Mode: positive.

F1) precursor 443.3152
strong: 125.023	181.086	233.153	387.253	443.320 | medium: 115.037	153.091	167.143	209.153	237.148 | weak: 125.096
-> Neutral losses: C4H8 to 387.253. Ranked ion formulas (unconfirmed): C28H43O4+ (score 0.86, explains 89%). Under C28H43O4+: fragment formulas: 387.253 C24H35O4+, 237.148 C14H21O3+, 233.153 C15H21O2+, 209.153 C13H21O2+, 181.086 C10H13O3+, 167.143 C11H19O+, 153.091 C9H13O2+, 125.096 C8H13O+, 125.023 C6H5O3+. It comes off at 13.2 min.

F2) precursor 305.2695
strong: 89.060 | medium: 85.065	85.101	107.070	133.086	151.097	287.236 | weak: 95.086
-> [M+H]+ of C17H36O4; a weak lead is 2-[2-(2-undecoxyethoxy)ethoxy]ethanol, CCCCCCCCCCCOCCOCCOCCO or something close to it. Estimated probability 0.70. It comes off at 12.3 min.
Possible structures for C17H36O4 [M+H]+ (probability): 2-[2-(2-undecoxyethoxy)ethoxy]ethanol, CCCCCCCCCCCOCCOCCOCCO 0.70 | 2-[2-[2-(8-methyldecoxy)ethoxy]ethoxy]ethanol, CCC(C)CCCCCCCOCCOCCOCCO 0.03 | not listed 0.27
Peak assignments: 151.097 = C6H15O4+ | 107.070 = C4H11O3+ | 95.086 = C7H11+ | 85.101 = C6H13+ | 85.065 = C5H9O+

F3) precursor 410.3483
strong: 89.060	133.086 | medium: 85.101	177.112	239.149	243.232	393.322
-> [M+NH4]+ of C21H44O6; a weak lead is 2-[2-[2-[2-(2-undecoxyethoxy)ethoxy]ethoxy]ethoxy]ethanol, CCCCCCCCCCCOCCOCCOCCOCCOCCO or something close to it. Class: Organooxygen compounds. Estimated probability 0.66. It comes off at 12.2 min.
Possible structures for C21H44O6 [M+NH4]+ (probability): 2-[2-[2-[2-(2-undecoxyethoxy)ethoxy]ethoxy]ethoxy]ethanol, CCCCCCCCCCCOCCOCCOCCOCCOCCO 0.66 | CC(C)CCCCCCCCOCCOCCOCCOCCOCCO 0.05 | not listed 0.29
Peak assignments: 393.322 = C21H45O6+ | 239.149 = C10H23O6+ | 85.101 = C6H13+

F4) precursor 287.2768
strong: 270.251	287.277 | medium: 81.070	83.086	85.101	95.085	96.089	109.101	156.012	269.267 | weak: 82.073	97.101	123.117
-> Neutral losses: NH3 to 270.251, H2O to 269.267. By mass alone: 85.101 C6H13+, 83.086 C6H11+, 81.070 C6H9+. It comes off at 12.5 min.

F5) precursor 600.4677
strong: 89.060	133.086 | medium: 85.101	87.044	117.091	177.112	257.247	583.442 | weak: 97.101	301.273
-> [M+NH4]+ of C30H62O10; a weak lead is CCCCCCCCCCOCC(C)OCC(C)OCCOCCOCCOCCOCCOCCOCCO or something close to it. Estimated probability 0.50. It comes off at 12.6 min.
Possible structures for C30H62O10 [M+NH4]+ (probability): CCCCCCCCCCOCC(C)OCC(C)OCCOCCOCCOCCOCCOCCOCCO 0.50 | Polidocanol, CCCCCCCCCCCCOCCOCCOCCOCCOCCOCCOCCOCCOCCO 0.03 | not listed 0.47
Peak assignments: 583.442 = C30H63O10+ | 301.273 = C18H37O3+ | 257.247 = C16H33O2+ | 177.112 = C8H17O4+ | 133.086 = C6H13O3+ | 117.091 = C6H13O2+ | 97.101 = C7H13+ | 89.060 = C4H9O2+ | 87.044 = C4H7O2+ | 85.101 = C6H13+

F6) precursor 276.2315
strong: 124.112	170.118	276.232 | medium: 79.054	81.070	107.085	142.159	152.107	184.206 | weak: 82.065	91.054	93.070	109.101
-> Tentative composition C18H30NO+. Estimated probability 0.83. It comes off at 12.4 min.
Peak assignments: 276.232 = C18H30NO+ (precursor) | 184.206 = C12H26N+ | 152.107 = C9H14NO+ | 142.159 = C9H20N+ | 124.112 = C8H14N+ | 109.101 = C8H13+ | 107.085 = C8H11+ | 93.070 = C7H9+ | 91.054 = C7H7+ | 82.065 = C5H8N+ | 81.070 = C6H9+ | 79.054 = C6H7+

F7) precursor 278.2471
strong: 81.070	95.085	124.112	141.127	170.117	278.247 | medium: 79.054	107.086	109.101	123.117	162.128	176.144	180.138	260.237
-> C18H32NO+; most likely C18H31NO as [M+H]+. No structure assigned. Estimated probability 0.84. It comes off at 12.6 min.
Peak assignments: 278.247 = C18H32NO+ (precursor) | 260.237 = C18H30N+ | 180.138 = C11H18NO+ | 176.144 = C12H18N+ | 162.128 = C11H16N+ | 141.127 = C9H17O+ | 124.112 = C8H14N+ | 123.117 = C9H15+ | 109.101 = C8H13+ | 107.086 = C8H11+ | 95.085 = C7H11+ | 81.070 = C6H9+ | 79.054 = C6H7+

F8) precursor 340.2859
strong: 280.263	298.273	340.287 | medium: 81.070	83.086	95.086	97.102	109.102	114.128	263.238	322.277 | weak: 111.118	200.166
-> Neutral losses: H2O to 322.277. Ranked ion formulas (unconfirmed): C20H38NO3+ (score 0.86, explains 91%). If right, neutral C20H37NO3, [M+H]+. Under C20H38NO3+: peaks explained: 298.273 C18H36NO2+, 280.263 C18H34NO+, 263.238 C18H31O+, 114.128 C7H16N+, 111.118 C8H15+, 109.102 C8H13+, 97.102 C7H13+, 95.086 C7H11+, 83.086 C6H11+, 81.070 C6H9+. It comes off at 12.8 min.

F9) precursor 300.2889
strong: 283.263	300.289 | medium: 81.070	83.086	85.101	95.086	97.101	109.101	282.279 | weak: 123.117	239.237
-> Likely Palmitoylethanolamide, CCCCCCCCCCCCCCCC(=O)NCCO or a close isomer (C18H37NO2, [M+H]+). Estimated probability 0.76. It comes off at 13.3 min.
Possible structures for C18H37NO2 [M+H]+ (probability): Palmitoylethanolamide, CCCCCCCCCCCCCCCC(=O)NCCO 0.76 | 2-aminoethyl hexadecanoate, CCCCCCCCCCCCCCCC(=O)OCCN 0.04 | not listed 0.20
Peak assignments: 300.289 = C18H38NO2+ (precursor) | 283.263 = C18H35O2+ | 282.279 = C18H36NO+ | 239.237 = C16H31O+ | 123.117 = C9H15+ | 109.101 = C8H13+ | 97.101 = C7H13+ | 95.086 = C7H11+ | 85.101 = C6H13+ | 83.086 = C6H11+ | 81.070 = C6H9+

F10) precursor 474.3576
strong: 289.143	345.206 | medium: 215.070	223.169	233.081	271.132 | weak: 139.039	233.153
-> Tentative composition C29H48NO4+. Estimated probability 0.66. It comes off at 13.2 min.
Peak assignments: 345.206 = C21H29O4+ | 289.143 = C17H21O4+ | 233.153 = C15H21O2+ | 233.081 = C13H13O4+ | 223.169 = C14H23O2+ | 215.070 = C13H11O3+ | 139.039 = C7H7O3+

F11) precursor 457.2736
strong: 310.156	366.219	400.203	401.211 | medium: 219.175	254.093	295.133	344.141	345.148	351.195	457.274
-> Neutral losses: C4H8 to 401.211. Ranked ion formulas (unconfirmed): C31H37O3+ (score 0.77, explains 94%). Under C31H37O3+: peaks explained: 401.211 C27H29O3+, 351.195 C23H27O3+, 345.148 C23H21O3+, 295.133 C19H19O3+, 219.175 C15H23O+. It comes off at 13.0 min.

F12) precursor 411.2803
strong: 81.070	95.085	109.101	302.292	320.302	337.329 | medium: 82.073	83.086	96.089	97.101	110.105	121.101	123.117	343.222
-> By mass alone: 123.117 C9H15+, 121.101 C9H13+, 109.101 C8H13+, 97.101 C7H13+, 95.085 C7H11+, 83.086 C6H11+, 81.070 C6H9+. It comes off at 12.8 min.

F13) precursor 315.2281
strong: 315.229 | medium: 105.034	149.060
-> The ion is C19H32NaO2+. Another ion of the same compound would help confirm this. It comes off at 12.5 min.

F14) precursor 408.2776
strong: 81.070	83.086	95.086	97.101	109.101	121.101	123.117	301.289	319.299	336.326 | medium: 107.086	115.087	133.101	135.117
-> By mass alone: 135.117 C10H15+, 133.101 C10H13+, 123.117 C9H15+, 121.101 C9H13+, 115.087 C5H11N2O+, 109.101 C8H13+, 107.086 C8H11+, 97.101 C7H13+, 95.086 C7H11+, 83.086 C6H11+, 81.070 C6H9+. It comes off at 12.7 min.

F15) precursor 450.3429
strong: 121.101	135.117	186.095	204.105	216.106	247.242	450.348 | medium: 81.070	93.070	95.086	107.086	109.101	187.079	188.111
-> By mass alone: 135.117 C10H15+, 121.101 C9H13+, 109.101 C8H13+, 107.086 C8H11+, 95.086 C7H11+, 93.070 C7H9+, 81.070 C6H9+. Ranked ion formulas (unconfirmed): C24H52NO2S2+ (score 0.16, explains 100%). It comes off at 12.7 min.

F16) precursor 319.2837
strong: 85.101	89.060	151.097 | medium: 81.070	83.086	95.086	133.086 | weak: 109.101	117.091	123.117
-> Likely Triethylene Glycol Monododecyl Ether, CCCCCCCCCCCCOCCOCCOCCO or a close isomer (C18H38O4, [M+H]+). Estimated probability 0.79. It comes off at 12.7 min.
Possible structures for C18H38O4 [M+H]+ (probability): Triethylene Glycol Monododecyl Ether, CCCCCCCCCCCCOCCOCCOCCO 0.79 | not listed 0.21
Peak assignments: 151.097 = C6H15O4+ | 123.117 = C9H15+ | 117.091 = C6H13O2+ | 109.101 = C8H13+ | 95.086 = C7H11+ | 85.101 = C6H13+ | 83.086 = C6H11+ | 81.070 = C6H9+

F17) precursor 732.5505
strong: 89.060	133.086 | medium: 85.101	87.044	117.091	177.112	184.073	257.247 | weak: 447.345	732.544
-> [M+NH4]+ of C36H74O13; a weak lead is CCCCCCCCCCCCOCCOCCOCCOCCOCCOCCOCCOCCOCCOCCOCCOCCO or something close to it. Estimated probability 0.55. It comes off at 12.5 min.
Possible structures for C36H74O13 [M+NH4]+ (probability): CCCCCCCCCCCCOCCOCCOCCOCCOCCOCCOCCOCCOCCOCCOCCOCCO 0.55 | not listed 0.45
Peak assignments: 732.544 = C36H78NO13+ (precursor) | 257.247 = C16H33O2+ | 184.073 = C9H12O4+• | 177.112 = C8H17O4+ | 133.086 = C6H13O3+ | 117.091 = C6H13O2+ | 89.060 = C4H9O2+ | 87.044 = C4H7O2+ | 85.101 = C6H13+

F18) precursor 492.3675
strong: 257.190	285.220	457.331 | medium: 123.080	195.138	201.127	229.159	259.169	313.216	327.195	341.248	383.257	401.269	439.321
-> C29H50NO5+; most likely C29H46O5 as [M+NH4]+. No structure assigned. Estimated probability 0.85. It comes off at 13.1 min.
Peak assignments: 457.331 = C29H45O4+ | 439.321 = C29H43O3+ | 285.220 = C20H29O+ | 259.169 = C17H23O2+ | 257.190 = C18H25O+ | 229.159 = C16H21O+ | 201.127 = C14H17O+ | 195.138 = C12H19O2+ | 123.080 = C8H11O+

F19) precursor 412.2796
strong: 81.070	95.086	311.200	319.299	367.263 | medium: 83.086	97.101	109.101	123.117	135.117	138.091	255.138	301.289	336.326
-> By mass alone: 138.091 C8H12NO+, 135.117 C10H15+, 123.117 C9H15+, 109.101 C8H13+, 97.101 C7H13+, 95.086 C7H11+, 83.086 C6H11+, 81.070 C6H9+. It comes off at 12.7 min.

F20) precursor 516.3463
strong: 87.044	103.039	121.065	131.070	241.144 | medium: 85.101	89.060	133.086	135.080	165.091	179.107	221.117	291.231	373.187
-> By mass alone: 135.080 C9H11O+, 103.039 C4H7O3+, 89.060 C4H9O2+, 87.044 C4H7O2+, 85.101 C6H13+. Ranked ion formulas (unconfirmed): C27H51NO6P+ (score 0.24, explains 95%). It comes off at 13.3 min.

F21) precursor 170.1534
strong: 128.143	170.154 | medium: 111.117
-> C10H20NO+; most likely C10H19NO as [M+H]+. No structure assigned. Estimated probability 0.90. It comes off at 12.8 min.
Peak assignments: 170.154 = C10H20NO+ (precursor) | 128.143 = C8H18N+ | 111.117 = C8H15+

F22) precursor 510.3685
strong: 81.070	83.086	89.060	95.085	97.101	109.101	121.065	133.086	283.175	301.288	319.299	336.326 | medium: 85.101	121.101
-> By mass alone: 121.101 C9H13+, 109.101 C8H13+, 97.101 C7H13+, 95.085 C7H11+, 89.060 C4H9O2+, 85.101 C6H13+, 83.086 C6H11+, 81.070 C6H9+. It comes off at 13.2 min.

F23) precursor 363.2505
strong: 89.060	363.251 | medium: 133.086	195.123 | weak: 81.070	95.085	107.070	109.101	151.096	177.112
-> By mass alone: 107.070 C4H11O3+, 95.085 C7H11+, 89.060 C4H9O2+, 81.070 C6H9+. Ranked ion formulas (unconfirmed): C17H35N2O6+ (score 0.09, explains 95%). It comes off at 12.6 min.

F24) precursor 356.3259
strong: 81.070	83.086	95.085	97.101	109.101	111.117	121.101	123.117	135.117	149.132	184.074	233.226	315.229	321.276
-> By mass alone: 149.132 C11H17+, 135.117 C10H15+, 123.117 C9H15+, 121.101 C9H13+, 111.117 C8H15+, 109.101 C8H13+, 97.101 C7H13+, 95.085 C7H11+, 83.086 C6H11+, 81.070 C6H9+. It comes off at 12.4 min.

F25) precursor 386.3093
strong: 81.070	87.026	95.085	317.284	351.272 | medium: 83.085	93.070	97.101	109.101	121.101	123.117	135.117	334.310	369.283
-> Neutral losses: NH3 to 369.283, H2O + NH3 to 351.272. Ranked ion formulas (unconfirmed): C22H44NO2S+ (score 0.85, explains 100%). If right, neutral C22H43NO2S, [M+H]+. Under C22H44NO2S+: assigned ions: 369.283 C22H41O2S+, 351.272 C22H39OS+, 334.310 C22H40NO+, 317.284 C22H37O+, 135.117 C10H15+, 123.117 C9H15+, 121.101 C9H13+, 109.101 C8H13+, 97.101 C7H13+, 95.085 C7H11+, 93.070 C7H9+, 87.026 C4H7S+, 83.085 C6H11+, 81.070 C6H9+. It comes off at 13.3 min.

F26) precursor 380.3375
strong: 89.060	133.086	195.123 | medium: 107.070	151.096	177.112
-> [M+NH4]+ of C20H42O5; a weak lead is 3,6,9,12-Tetraoxatetracosan-1-ol, CCCCCCCCCCCCOCCOCCOCCOCCO or something close to it. Estimated probability 0.69. It comes off at 12.6 min.
Possible structures for C20H42O5 [M+NH4]+ (probability): 3,6,9,12-Tetraoxatetracosan-1-ol, CCCCCCCCCCCCOCCOCCOCCOCCO 0.69 | 2-[2-[2-(2-dodecan-2-yloxyethoxy)ethoxy]ethoxy]ethanol, CCCCCCCCCCC(C)OCCOCCOCCOCCO 0.09 | 2-[2-[2-(2-dodecan-3-yloxyethoxy)ethoxy]ethoxy]ethanol, CCCCCCCCCC(CC)OCCOCCOCCOCCO 0.06 | not listed 0.16
Peak assignments: 195.123 = C8H19O5+ | 151.096 = C6H15O4+ | 107.070 = C4H11O3+

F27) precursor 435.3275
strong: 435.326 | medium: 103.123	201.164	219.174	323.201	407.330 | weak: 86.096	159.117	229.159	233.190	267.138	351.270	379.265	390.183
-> Neutral losses: C4H8 to 379.265. By mass alone: 159.117 C12H15+, 103.123 C5H15N2+, 86.096 C5H12N+. It comes off at 12.8 min.

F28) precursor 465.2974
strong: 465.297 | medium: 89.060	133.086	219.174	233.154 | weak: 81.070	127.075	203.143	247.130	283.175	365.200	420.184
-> By mass alone: 89.060 C4H9O2+. Ranked ion formulas (unconfirmed): C25H41N2O6+ (score 0.10, explains 88%). It comes off at 13.1 min.

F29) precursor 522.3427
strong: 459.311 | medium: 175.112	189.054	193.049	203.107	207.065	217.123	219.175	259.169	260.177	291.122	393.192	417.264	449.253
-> C29H48NO7+; most likely C29H44O7 as [M+NH4]+. No structure assigned. Estimated probability 0.86. It comes off at 12.2 min.
Peak assignments: 459.311 = C28H43O5+ | 449.253 = C25H37O7+ | 417.264 = C25H37O5+ | 393.192 = C21H29O7+ | 291.122 = C16H19O5+ | 260.177 = C17H24O2+• | 259.169 = C17H23O2+ | 219.175 = C15H23O+ | 217.123 = C14H17O2+ | 207.065 = C11H11O4+ | 203.107 = C13H15O2+ | 193.049 = C10H9O4+ | 189.054 = C11H9O3+ | 175.112 = C12H15O+
